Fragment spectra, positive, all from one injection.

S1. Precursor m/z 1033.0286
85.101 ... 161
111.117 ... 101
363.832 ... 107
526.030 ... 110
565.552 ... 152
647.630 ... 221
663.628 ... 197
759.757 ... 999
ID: Unknown.

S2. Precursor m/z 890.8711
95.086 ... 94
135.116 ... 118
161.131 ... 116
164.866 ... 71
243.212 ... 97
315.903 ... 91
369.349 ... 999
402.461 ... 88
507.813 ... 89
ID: Not annotated.

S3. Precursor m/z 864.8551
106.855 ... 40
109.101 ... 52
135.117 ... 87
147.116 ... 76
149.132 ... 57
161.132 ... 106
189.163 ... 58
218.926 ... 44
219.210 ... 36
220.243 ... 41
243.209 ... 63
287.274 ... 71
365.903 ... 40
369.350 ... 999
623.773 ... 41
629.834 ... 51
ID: Ion formula probably C59H110NO2+. Estimated probability 0.64.
Fragment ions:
- 109.101: C8H13+
- 135.117: C10H15+
- 147.116: C11H15+
- 149.132: C11H17+
- 161.132: C12H17+
- 189.163: C14H21+
- 243.209: C18H27+
- 369.350: C27H45+

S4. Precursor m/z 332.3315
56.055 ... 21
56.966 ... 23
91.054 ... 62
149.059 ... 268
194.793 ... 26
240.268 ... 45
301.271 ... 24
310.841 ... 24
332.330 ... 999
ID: The ion is C23H42N+.

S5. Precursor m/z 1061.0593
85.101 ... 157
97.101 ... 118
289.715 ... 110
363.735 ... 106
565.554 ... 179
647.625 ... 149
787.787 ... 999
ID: No annotation.

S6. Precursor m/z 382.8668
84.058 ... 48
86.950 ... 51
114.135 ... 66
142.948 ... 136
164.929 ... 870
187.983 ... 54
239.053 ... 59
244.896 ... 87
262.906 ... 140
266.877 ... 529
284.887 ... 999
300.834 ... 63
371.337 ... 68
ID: Likely inorganic or metal-containing ion. Estimated probability 0.80.

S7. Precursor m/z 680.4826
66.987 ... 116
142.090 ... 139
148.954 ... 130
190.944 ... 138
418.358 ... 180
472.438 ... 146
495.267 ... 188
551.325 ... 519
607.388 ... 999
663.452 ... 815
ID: Ion formula probably C42H67NO4P+. Class: Organic phosphoric acids and derivatives. Estimated probability 0.65.
Fragment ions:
- 551.325: C34H48O4P+ (C8H19N lost)
- 607.388: C38H56O4P+ (C4H11N lost)
- 663.452: C42H64O4P+ (NH3 lost)
Ranked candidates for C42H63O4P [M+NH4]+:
- Tris(2,4-di-tert-butylphenyl)phosphate, CC(C)(C)c1ccc(OP(=O)(Oc2ccc(C(C)(C)C)cc2C(C)(C)C)Oc2ccc(C(C)(C)C)cc2C(C)(C)C)c(C(C)(C)C)c1, p=0.30
- other, p=0.70

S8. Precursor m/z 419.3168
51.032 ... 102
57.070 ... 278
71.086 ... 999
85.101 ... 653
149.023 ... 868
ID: Ranked ion formulas (unconfirmed): C26H43O4+ (91% of fragment height).

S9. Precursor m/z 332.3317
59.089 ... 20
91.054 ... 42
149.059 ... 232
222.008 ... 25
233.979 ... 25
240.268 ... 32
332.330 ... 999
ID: The ion is C23H42N+.

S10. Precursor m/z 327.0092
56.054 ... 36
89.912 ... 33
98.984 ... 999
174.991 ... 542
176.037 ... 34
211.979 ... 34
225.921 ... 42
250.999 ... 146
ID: Ion formula probably C9H19Cl3O4P+. Estimated probability 0.80.
Ranked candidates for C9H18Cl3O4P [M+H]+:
- Tris(2-chloropropyl) phosphate, CC(Cl)COP(=O)(OCC(C)Cl)OCC(C)Cl, p=0.39
- Tris(1-chloro-2-propyl)phosphate, CC(CCl)OP(=O)(OC(C)CCl)OC(C)CCl, p=0.17
- bis(1-chloropropan-2-yl) 2-chloropropyl phosphate, CC(Cl)COP(=O)(OC(C)CCl)OC(C)CCl, p=0.06
- 1-chloropropan-2-yl bis(2-chloropropyl) phosphate, CC(Cl)COP(=O)(OCC(C)Cl)OC(C)CCl, p=0.04
- Tris(3-chloropropyl) phosphate, O=P(OCCCCl)(OCCCCl)OCCCCl, p=0.04
- other, p=0.30

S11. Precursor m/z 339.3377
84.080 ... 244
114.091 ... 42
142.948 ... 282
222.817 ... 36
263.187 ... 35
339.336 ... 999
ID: Not annotated.

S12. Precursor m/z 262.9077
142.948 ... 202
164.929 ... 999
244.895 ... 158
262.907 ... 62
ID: Likely inorganic or metal-containing ion. Estimated probability 0.80.

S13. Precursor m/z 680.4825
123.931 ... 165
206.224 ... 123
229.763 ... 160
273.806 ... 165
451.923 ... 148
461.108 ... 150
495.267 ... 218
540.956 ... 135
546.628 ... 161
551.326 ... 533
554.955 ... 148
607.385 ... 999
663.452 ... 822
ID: Ion formula probably C42H67NO4P+. A better scan would help confirm this.

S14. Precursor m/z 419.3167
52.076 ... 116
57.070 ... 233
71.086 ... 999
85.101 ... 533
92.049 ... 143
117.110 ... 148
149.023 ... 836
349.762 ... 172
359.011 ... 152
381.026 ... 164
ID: Ranked ion formulas (unconfirmed): C26H43O4+ (57% of fragment height).

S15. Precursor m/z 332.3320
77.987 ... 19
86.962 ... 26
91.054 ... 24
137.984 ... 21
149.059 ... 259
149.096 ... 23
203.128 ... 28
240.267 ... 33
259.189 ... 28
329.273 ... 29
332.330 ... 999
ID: The ion is C23H42N+.

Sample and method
Source: Homo sapiens
Mass spectrometer: Thermo Q Exactive Orbitrap
Study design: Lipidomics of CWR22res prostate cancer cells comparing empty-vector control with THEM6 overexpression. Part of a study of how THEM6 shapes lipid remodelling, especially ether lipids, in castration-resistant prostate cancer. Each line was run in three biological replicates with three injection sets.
Extract: butanol-methanol 1:1
Strain: CWR22res
Genotype: THEM6 overexpression
Material: prostate cancer cells
Sample: condition: CWR22res_T6_OE
Dataset: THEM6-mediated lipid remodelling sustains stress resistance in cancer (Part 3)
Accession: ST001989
